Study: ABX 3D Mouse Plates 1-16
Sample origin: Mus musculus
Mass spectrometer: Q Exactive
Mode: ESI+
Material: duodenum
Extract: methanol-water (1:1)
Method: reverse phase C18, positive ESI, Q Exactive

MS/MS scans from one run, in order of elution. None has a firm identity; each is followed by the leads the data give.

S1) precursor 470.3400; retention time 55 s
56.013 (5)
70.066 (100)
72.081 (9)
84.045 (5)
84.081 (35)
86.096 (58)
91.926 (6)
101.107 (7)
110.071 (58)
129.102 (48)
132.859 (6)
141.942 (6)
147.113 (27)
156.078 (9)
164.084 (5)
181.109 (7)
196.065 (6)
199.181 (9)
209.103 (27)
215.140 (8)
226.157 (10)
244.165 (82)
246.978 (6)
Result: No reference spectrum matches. No confident formula. By mass alone: 147.113 C6H15N2O2+, 110.071 C5H8N3+, 101.107 C5H13N2+, 86.096 C5H12N+, 84.081 C5H10N+, 72.081 C4H10N+, 70.066 C4H8N+.

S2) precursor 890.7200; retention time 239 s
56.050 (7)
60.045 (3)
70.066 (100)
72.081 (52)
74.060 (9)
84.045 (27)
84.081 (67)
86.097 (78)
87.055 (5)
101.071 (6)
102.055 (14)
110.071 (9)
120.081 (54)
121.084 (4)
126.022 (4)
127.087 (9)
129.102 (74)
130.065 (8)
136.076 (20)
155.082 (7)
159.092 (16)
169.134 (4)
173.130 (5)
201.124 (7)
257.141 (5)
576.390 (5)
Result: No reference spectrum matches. No confident formula. By mass alone: 159.092 C10H11N2+, 155.082 C7H11N2O2+, 136.076 C8H10NO+, 130.065 C9H8N+, 127.087 C6H11N2O+, 120.081 C8H10N+, 110.071 C5H8N3+, 102.055 C4H8NO2+, 101.071 C4H9N2O+, 87.055 C3H7N2O+, 86.097 C5H12N+, 84.081 C5H10N+, 84.045 C4H6NO+, 74.060 C3H8NO+, 72.081 C4H10N+, 70.066 C4H8N+, 56.050 C3H6N+.

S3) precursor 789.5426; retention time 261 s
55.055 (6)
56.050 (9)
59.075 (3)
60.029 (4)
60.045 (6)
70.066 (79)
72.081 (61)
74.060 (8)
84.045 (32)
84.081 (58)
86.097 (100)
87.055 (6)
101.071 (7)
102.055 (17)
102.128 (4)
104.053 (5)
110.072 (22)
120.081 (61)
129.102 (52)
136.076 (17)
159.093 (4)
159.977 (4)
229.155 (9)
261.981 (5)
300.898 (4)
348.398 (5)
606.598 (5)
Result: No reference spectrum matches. No confident formula. By mass alone: 136.076 C8H10NO+, 120.081 C8H10N+, 110.072 C5H8N3+, 102.055 C4H8NO2+, 101.071 C4H9N2O+, 87.055 C3H7N2O+, 86.097 C5H12N+, 84.081 C5H10N+, 84.045 C4H6NO+, 74.060 C3H8NO+, 72.081 C4H10N+, 70.066 C4H8N+, 60.045 C2H6NO+, 56.050 C3H6N+, 55.055 C4H7+.

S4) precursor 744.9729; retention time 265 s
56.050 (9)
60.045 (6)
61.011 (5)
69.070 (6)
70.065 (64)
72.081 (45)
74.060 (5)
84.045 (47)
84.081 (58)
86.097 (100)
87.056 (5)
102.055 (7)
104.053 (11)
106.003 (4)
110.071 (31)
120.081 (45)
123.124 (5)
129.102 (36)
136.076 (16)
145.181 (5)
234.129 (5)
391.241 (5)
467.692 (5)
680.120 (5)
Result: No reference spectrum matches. No confident formula. By mass alone: 136.076 C8H10NO+, 120.081 C8H10N+, 110.071 C5H8N3+, 102.055 C4H8NO2+, 86.097 C5H12N+, 84.081 C5H10N+, 84.045 C4H6NO+, 74.060 C3H8NO+, 72.081 C4H10N+, 70.065 C4H8N+, 69.070 C5H9+, 60.045 C2H6NO+, 56.050 C3H6N+.

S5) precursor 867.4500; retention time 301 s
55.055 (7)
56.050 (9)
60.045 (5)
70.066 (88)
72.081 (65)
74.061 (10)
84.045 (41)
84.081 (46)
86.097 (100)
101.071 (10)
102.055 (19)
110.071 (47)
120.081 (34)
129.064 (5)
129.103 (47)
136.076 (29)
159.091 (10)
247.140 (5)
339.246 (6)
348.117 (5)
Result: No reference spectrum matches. No confident formula. By mass alone: 159.091 C10H11N2+, 136.076 C8H10NO+, 120.081 C8H10N+, 110.071 C5H8N3+, 102.055 C4H8NO2+, 101.071 C4H9N2O+, 86.097 C5H12N+, 84.081 C5H10N+, 84.045 C4H6NO+, 74.061 C3H8NO+, 72.081 C4H10N+, 70.066 C4H8N+, 60.045 C2H6NO+, 56.050 C3H6N+.

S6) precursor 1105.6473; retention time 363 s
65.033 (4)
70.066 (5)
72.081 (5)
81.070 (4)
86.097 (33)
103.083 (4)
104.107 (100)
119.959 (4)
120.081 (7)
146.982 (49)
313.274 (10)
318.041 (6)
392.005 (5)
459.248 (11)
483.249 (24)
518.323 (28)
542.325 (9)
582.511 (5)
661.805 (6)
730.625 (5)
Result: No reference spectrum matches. No confident formula. By mass alone: 120.081 C8H10N+, 104.107 C5H14NO+, 86.097 C5H12N+, 72.081 C4H10N+.
